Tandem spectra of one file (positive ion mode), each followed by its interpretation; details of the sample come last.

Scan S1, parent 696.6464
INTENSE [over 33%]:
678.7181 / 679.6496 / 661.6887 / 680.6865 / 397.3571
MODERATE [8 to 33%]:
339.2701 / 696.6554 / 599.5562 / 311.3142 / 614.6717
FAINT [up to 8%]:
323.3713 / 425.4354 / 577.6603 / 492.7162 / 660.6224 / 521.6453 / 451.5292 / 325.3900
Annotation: Ion formula probably C43H86NO5+. Some main peaks are unassigned, so the spectrum may be mixed. tR 4020 s.

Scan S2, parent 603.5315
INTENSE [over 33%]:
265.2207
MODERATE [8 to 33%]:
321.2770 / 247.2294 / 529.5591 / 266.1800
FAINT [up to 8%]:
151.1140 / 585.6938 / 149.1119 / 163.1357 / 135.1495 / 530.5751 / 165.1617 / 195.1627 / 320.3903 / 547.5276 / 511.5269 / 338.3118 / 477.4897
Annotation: Composition C39H71O4+; not identified further. A better scan would help confirm this. tR 4021 s.

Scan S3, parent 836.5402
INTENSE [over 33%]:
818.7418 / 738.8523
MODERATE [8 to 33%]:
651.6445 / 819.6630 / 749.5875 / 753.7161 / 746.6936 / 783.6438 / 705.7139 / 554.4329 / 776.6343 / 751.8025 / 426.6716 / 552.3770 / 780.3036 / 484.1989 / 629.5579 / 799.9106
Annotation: Composition C46H79NO10P+; not identified further. A better scan would help confirm this. tR 4029 s.

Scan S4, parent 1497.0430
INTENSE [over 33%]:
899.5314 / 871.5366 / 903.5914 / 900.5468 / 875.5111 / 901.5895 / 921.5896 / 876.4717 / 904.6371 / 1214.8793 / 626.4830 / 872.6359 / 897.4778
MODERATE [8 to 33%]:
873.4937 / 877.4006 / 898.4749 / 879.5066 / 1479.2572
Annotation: Ion formula probably C81H153NNaO17P2+. Another ion of the same compound would help confirm this. Some main peaks are unassigned, so the spectrum may be mixed. tR 4032 s.

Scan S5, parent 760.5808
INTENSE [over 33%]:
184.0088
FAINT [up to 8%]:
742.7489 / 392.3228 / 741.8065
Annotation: Composition C42H83NO8P+; not identified further. A better scan would help confirm this. tR 4033 s.

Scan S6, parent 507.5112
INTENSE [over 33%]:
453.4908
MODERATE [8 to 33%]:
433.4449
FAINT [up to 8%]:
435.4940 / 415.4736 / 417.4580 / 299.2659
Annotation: Ion formula probably C34H67O2+. A better scan would help confirm this. Some main peaks are unassigned, so the spectrum may be mixed. tR 4042 s.

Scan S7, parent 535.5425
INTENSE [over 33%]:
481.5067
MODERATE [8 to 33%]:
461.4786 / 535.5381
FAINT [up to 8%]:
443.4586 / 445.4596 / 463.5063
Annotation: Likely inorganic or metal-containing ion. A better scan would help confirm this. tR 4049 s.

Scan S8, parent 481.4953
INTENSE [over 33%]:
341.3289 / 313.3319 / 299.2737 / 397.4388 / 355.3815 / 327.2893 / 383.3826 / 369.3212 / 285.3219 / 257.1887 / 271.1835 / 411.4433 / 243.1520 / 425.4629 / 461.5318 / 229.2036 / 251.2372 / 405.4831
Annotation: Ion formula probably C32H65O2+. A better scan would help confirm this. Some main peaks are unassigned, so the spectrum may be mixed. tR 4050 s.

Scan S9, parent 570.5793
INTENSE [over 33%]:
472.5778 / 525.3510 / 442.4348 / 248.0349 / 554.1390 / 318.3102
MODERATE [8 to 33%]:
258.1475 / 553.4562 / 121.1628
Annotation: Ion formula probably C36H76NO3+. A better scan would help confirm this. tR 4050 s.

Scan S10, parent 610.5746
INTENSE [over 33%]:
309.2778 [C20H37O2+] / 337.3089 [C22H41O2+]
MODERATE [8 to 33%]:
355.0691
FAINT [up to 8%]:
221.0834 / 285.0102 / 97.1006 [C7H13+] / 109.1008 [C8H13+] / 95.0858 [C7H11+] / 415.0368 / 299.0608 / 379.4671 / 472.4616 / 121.0998 / 97.0661 / 140.0900 / 199.0658 / 159.1175 / 125.0972
Annotation: Ion formula probably C38H76NO4+. tR 4052 s.

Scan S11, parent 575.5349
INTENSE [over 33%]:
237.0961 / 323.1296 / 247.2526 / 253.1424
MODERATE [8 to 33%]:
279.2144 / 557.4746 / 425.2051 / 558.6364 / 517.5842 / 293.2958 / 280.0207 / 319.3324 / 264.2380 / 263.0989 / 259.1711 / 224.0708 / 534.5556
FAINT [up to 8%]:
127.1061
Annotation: Ion formula probably C36H72NaO3+. Another ion of the same compound would help confirm this. tR 4054 s.

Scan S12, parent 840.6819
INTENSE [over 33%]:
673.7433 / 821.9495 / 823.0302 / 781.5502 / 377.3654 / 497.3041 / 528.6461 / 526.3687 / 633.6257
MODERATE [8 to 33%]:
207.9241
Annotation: Tentatively the lipid PE 44:1 (C49H96NO8P, [M+H-H2O]+). tR 4058 s.

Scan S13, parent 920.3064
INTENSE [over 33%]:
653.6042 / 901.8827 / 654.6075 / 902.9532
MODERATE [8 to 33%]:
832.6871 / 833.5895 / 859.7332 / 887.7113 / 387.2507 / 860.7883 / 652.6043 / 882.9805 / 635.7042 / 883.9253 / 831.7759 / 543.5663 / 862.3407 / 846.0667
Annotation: Likely siloxane background ion. A better scan would help confirm this. tR 4061 s.

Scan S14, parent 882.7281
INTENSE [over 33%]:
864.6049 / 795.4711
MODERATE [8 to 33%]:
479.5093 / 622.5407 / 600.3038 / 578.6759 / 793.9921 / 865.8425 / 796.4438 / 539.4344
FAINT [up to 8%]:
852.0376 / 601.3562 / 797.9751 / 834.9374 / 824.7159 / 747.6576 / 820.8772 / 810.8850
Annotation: Composition C59H96NO4+; not identified further. A better scan would help confirm this. tR 4062 s.

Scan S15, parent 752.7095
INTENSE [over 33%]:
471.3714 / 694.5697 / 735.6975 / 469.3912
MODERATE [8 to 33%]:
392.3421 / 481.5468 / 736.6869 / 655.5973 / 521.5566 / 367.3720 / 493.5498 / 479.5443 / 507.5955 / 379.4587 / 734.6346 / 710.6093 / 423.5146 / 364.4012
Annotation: Ion formula probably C47H94NO5+. tR 4070 s.

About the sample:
Species: Mus musculus
Acquired on: LTQ Orbitrap Velos
Preparation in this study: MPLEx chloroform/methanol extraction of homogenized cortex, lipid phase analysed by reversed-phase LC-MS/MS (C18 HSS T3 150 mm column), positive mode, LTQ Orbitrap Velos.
Sample: method: LC-MS/MS lipidomics, positive mode, C18 150 mm; extract: MPLEx chloroform/methanol, lipid phase; treatment: wild-type West Nile virus; strain: C57BL/6J; time: 4 days; material: brain cortex
Study: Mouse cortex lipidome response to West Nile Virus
Keywords: omics, lipidomics, WNV
MassIVE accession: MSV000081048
